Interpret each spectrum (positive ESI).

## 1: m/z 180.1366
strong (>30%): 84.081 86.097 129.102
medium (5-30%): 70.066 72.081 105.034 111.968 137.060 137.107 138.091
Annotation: Fragments with one fitting formula: 137.107 C8H13N2+, 86.097 C5H12N+, 84.081 C5H10N+, 72.081 C4H10N+, 70.066 C4H8N+. Retention 42 s.

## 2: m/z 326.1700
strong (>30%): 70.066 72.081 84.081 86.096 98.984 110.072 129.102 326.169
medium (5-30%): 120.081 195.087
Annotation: Fragment formulas: 129.102 C6H13N2O+, 110.072 C5H8N3+, 86.096 C5H12N+, 84.081 C5H10N+, 72.081 C4H10N+, 70.066 C4H8N+. Tentative composition C13H25N3NaO5+. Retention 44 s.

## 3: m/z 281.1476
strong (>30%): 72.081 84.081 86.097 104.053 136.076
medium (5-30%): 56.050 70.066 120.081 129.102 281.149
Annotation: Tentative composition C14H21N2O4+. This scan alone may not settle the call. Retention 45 s.
Ranked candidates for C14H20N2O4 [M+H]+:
- Val-Tyr, CC(C)C(N)C(=O)NC(Cc1ccc(O)cc1)C(=O)O 9%
- CCCC(N)C(=O)NC(Cc1ccc(O)cc1)C(=O)O 4%
- something else 87%

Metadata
Sample origin: Rattus norvegicus
Acquired on: Q Exactive
Study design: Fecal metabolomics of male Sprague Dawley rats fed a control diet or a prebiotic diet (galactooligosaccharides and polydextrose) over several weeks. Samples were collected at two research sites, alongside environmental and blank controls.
Material: feces
Data set: ONR RatStudy
